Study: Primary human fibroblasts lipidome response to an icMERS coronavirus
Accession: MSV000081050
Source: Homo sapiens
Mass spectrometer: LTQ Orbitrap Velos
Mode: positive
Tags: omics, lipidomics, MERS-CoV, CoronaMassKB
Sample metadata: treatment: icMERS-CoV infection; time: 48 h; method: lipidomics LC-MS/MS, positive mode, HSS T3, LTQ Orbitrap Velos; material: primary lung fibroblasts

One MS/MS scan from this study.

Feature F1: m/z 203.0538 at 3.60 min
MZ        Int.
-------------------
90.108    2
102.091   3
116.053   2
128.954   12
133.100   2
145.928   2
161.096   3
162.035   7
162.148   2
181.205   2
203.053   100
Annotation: No confident match or formula.
